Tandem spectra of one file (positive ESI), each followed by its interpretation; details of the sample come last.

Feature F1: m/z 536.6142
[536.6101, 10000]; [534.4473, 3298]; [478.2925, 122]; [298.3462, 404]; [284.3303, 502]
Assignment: Tentative composition C37H78N+. RT = 32.1 min

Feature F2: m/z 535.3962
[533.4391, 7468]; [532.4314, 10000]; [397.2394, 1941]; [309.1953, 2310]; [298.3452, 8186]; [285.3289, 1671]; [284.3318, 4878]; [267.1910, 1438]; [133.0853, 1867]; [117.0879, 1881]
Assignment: Formula: undetermined. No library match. RT = 32.2 min

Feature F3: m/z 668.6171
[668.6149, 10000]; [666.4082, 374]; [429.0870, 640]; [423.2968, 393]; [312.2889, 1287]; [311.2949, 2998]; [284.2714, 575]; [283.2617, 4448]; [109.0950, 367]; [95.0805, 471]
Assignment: Ranked ion formulas (unconfirmed): C41H82NO5+ (score 0.38, explains 53%). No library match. RT = 31.6 min

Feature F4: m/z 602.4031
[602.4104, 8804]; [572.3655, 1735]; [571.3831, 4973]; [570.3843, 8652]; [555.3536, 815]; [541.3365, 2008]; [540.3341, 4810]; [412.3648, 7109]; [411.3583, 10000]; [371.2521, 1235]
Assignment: Ranked ion formulas (unconfirmed): C28H61NO10P+ (score 0.17, explains 94%). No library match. RT = 31.5 min

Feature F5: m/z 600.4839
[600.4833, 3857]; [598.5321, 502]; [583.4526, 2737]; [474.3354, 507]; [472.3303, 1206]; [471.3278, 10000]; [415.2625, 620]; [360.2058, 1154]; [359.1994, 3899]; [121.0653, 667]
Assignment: Losses from the precursor: NH3 to 583.4526. Ranked ion formulas (unconfirmed): C41H62NO2+ (score 0.09, explains 69%). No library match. RT = 32.9 min

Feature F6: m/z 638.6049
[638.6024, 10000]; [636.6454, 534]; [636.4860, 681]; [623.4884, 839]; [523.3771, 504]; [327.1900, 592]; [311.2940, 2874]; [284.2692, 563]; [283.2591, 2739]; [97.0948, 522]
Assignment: Tentative composition C40H80NO4+. This scan alone may not settle the call. RT = 31.6 min

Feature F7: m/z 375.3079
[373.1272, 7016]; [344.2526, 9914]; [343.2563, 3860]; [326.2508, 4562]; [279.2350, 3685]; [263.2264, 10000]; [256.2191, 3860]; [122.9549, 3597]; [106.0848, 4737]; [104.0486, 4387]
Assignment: By mass alone: 106.0848 C4H12NO2+. Formula: undetermined. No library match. RT = 31.3 min

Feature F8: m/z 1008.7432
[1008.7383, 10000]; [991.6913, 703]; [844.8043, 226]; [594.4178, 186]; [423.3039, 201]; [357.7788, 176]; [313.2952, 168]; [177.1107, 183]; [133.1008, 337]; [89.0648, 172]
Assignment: Formula: undetermined. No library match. RT = 32.3 min

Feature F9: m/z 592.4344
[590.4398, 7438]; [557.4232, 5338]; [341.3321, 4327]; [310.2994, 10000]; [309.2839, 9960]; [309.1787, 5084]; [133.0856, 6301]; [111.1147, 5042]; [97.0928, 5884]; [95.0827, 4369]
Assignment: By mass alone: 111.1147 C8H15+. Formula: undetermined. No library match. RT = 32.3 min

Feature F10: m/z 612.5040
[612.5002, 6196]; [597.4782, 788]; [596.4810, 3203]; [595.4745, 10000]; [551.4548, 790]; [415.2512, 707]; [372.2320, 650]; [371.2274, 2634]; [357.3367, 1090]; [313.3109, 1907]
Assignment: [M+NH4]+ of C32H66O9; a weak lead is CCCCCCCCCCCCCCCCOCCOCCOCCOCCOCCOCCOCCOCCO or something close to it. Likely class: Organooxygen compounds. (p = 0.56). RT = 32.9 min.
Assigned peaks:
- m/z 612.5002 precursor
- m/z 595.4745 C32H67O9+ (NH3 lost)
- m/z 551.4548 C30H63O8+ (C2H7NO lost)
- m/z 371.2274 C16H35O9+
- m/z 313.3109 C20H41O2+
Chance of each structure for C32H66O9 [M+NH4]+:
- CCCCCCCCCCCCCCCCOCCOCCOCCOCCOCCOCCOCCOCCO 0.56
- something else 0.44

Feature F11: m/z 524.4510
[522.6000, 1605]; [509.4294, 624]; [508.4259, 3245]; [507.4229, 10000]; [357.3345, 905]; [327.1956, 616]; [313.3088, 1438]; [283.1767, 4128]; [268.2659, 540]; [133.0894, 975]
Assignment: [M+NH4]+ of C28H58O7; a weak lead is CCCCCCCCCCCCCCCCOCCOCCOCCOCCOCCOCCO or something close to it. RT = 33.1 min

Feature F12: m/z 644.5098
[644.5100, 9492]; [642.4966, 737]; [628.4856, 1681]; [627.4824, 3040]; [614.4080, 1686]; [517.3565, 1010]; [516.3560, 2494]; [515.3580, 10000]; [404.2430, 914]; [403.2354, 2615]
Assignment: Losses from the precursor: NH3 to 627.4824. Ranked ion formulas (unconfirmed): C36H70NO8+ (score 0.59, explains 61%). If right, neutral C36H66O8, [M+NH4]+. Assuming C36H70NO8+: peaks explained: 627.4824 C36H67O8+, 516.3560 C27H50NO8+, 515.3580 C28H51O8+, 403.2354 C20H35O8+. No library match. RT = 32.8 min

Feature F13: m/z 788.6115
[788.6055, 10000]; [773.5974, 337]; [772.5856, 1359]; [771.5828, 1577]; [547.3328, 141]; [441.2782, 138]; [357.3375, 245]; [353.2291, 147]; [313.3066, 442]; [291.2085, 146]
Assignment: Tentative composition C40H86NO13+. (p = 0.77). RT = 32.7 min.
Assigned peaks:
- m/z 788.6055 precursor
- m/z 771.5828 C40H83O13+ (NH3 lost)
- m/z 547.3328 C24H51O13+
- m/z 353.2291 C20H33O5+
- m/z 313.3066 C20H41O2+
- m/z 291.2085 C22H27+
Chance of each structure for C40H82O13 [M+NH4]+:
- CCCCCCCCCCCCCCCCOCCOCCOCCOCCOCCOCCOCCOCCOCCOCCOCCOCCO 0.46
- CCCCCCCCC(CCCCCC)COCCOCCOCCOCCOCCOCCOCCOCCOCCOCCOCCOCCO 0.06
- CCCCCCCCCCCCC(CC)COCCOCCOCCOCCOCCOCCOCCOCCOCCOCCOCCOCCO 0.03
- something else 0.45

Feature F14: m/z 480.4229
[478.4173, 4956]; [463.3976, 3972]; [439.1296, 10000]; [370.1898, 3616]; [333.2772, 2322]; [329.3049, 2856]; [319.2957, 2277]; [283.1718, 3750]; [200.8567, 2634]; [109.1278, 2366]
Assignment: Losses from the precursor: NH3 to 463.3976. Formula: undetermined. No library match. RT = 32.5 min

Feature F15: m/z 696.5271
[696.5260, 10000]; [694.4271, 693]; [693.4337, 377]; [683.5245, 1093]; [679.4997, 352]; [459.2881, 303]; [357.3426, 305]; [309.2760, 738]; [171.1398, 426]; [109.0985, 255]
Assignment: Losses from the precursor: NH3 to 679.4997. Formula: undetermined. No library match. RT = 32.8 min

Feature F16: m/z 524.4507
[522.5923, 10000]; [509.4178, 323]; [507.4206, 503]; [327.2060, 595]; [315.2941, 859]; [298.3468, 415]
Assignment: Tentative composition C28H62NO7+. Much of the strong signal is not assigned to this ion. RT = 32.3 min

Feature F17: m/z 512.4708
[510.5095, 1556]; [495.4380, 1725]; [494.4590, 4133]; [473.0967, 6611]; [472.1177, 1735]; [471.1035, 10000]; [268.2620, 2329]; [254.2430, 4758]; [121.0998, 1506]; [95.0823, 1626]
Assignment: Losses from the precursor: NH3 to 495.4380, H2O to 494.4590. Formula: undetermined. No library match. RT = 32.1 min

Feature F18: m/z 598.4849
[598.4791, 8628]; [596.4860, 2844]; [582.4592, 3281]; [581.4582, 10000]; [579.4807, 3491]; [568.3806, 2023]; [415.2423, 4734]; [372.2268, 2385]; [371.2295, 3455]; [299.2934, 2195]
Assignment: Losses from the precursor: NH3 to 581.4582. Formula: undetermined. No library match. RT = 31.8 min

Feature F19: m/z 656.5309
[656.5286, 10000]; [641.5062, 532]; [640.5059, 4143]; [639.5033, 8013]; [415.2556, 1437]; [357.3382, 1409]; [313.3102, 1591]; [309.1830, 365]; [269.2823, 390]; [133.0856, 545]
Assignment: [M+NH4]+ of C34H70O10; a weak lead is CCCCCCCCCCCCCCCCOCCOCCOCCOCCOCCOCCOCCOCCOCCO or something close to it. Likely class: Organooxygen compounds. (p = 0.51). RT = 32.9 min.
Assigned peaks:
- m/z 656.5286 precursor
- m/z 639.5033 C34H71O10+ (NH3 lost)
- m/z 415.2556 C18H39O10+
- m/z 313.3102 C20H41O2+
- m/z 269.2823 C18H37O+
Chance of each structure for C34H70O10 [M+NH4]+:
- CCCCCCCCCCCCCCCCOCCOCCOCCOCCOCCOCCOCCOCCOCCO 0.51
- something else 0.49

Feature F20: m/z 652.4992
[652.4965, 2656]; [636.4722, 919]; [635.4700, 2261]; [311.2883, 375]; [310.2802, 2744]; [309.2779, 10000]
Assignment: [M+NH4]+ of C34H66O10; a weak lead is CCCCCCCCC=CCCCCCCCC(=O)OCCOCCOCCOCCOCCOCCOCCOCCO or something close to it. Likely class: Fatty Acyls. (p = 0.60). RT = 31.4 min.
Assigned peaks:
- m/z 652.4965 precursor
- m/z 635.4700 C34H67O10+ (NH3 lost)
- m/z 309.2779 C20H37O2+
Chance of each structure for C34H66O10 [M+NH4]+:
- CCCCCCCCC=CCCCCCCCC(=O)OCCOCCOCCOCCOCCOCCOCCOCCO 0.60
- something else 0.40

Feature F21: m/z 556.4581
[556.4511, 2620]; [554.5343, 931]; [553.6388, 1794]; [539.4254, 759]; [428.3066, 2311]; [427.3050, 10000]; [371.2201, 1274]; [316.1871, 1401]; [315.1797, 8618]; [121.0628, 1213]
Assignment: Ranked ion formulas (unconfirmed): C32H62NO6+ (score 0.38, explains 67%). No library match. RT = 32.9 min

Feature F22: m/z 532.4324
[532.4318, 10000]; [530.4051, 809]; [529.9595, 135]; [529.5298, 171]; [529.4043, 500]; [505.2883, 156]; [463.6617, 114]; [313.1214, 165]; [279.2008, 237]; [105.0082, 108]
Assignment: Formula: undetermined. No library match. RT = 32.2 min

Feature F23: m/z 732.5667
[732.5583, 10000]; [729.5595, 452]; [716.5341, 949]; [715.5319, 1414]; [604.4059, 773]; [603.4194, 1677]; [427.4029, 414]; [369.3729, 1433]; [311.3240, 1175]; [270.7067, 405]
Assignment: Losses from the precursor: NH3 to 715.5319. Formula: undetermined. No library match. RT = 32.7 min

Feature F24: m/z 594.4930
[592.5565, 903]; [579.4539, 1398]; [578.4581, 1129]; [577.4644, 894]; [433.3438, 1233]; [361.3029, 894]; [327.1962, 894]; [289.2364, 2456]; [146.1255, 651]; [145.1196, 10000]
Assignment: Ion formula C32H68NO8+; adduct and structure open. This scan alone may not settle the call. Much of the strong signal is not assigned to this ion. RT = 31.8 min

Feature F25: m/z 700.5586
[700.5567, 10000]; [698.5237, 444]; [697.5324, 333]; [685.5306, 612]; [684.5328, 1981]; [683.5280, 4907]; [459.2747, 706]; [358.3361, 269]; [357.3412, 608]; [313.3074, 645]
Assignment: C36H78NO11+; most likely C36H74O11 as [M+NH4]+. No structure assigned. (p = 0.86). RT = 32.8 min.
Assigned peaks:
- m/z 700.5567 precursor
- m/z 683.5280 C36H75O11+ (NH3 lost)
- m/z 459.2747 C20H43O11+
- m/z 313.3074 C20H41O2+
Chance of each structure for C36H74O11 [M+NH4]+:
- CCCCCCCCCCCCCCCCOCCOCCOCCOCCOCCOCCOCCOCCOCCOCCO 0.48
- something else 0.52

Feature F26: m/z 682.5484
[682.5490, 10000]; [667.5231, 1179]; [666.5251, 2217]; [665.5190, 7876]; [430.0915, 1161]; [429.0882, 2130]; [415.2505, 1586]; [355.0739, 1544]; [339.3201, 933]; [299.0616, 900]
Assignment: Losses from the precursor: NH3 to 665.5190. Ranked ion formulas (unconfirmed): C36H76NO10+ (score 0.34, explains 84%). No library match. RT = 33.1 min

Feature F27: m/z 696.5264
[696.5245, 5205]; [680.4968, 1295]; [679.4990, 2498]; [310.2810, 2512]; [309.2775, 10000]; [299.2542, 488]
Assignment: [M+NH4]+ of C36H70O11; a weak lead is CCCCCCCCC=CCCCCCCCC(=O)OCCOCCOCCOCCOCCOCCOCCOCCOCCO or something close to it. Likely class: Fatty Acyls. (p = 0.56). RT = 31.4 min.
Assigned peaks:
- m/z 696.5245 precursor
- m/z 680.4968 C35H70NO11+ (CH4 lost)
- m/z 679.4990 C36H71O11+ (NH3 lost)
- m/z 309.2775 C20H37O2+
- m/z 299.2542 C18H35O3+
Chance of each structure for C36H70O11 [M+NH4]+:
- CCCCCCCCC=CCCCCCCCC(=O)OCCOCCOCCOCCOCCOCCOCCOCCOCCO 0.56
- something else 0.44

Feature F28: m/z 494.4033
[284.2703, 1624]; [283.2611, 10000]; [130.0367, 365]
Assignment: Ion formula C26H56NO7+; adduct and structure open. Much of the strong signal is not assigned to this ion. RT = 31.4 min

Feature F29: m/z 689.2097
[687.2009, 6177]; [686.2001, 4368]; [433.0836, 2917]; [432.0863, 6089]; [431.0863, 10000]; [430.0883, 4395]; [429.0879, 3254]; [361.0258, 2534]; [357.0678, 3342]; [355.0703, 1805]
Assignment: Ranked ion formulas (unconfirmed): C26H41O21+ (score 0.13, explains 90%). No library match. RT = 31.5 min

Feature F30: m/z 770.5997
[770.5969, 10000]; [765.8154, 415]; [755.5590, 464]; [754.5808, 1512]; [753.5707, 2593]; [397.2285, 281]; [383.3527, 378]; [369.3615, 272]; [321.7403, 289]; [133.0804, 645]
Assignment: Losses from the precursor: NH3 to 753.5707. Formula: undetermined. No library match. RT = 32.9 min

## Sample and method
Species: Bacteria (unidentified marine isolate)
MS platform: micrOTOF-Q II
Preparation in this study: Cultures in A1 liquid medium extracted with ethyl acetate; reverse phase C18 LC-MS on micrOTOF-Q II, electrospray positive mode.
Method: C18 reverse phase, ESI positive, micrOTOF-Q II
Medium: A1 liquid medium
Material: bacterial culture extract
Insecticidal activity class: C
Extract: ethyl acetate
Title: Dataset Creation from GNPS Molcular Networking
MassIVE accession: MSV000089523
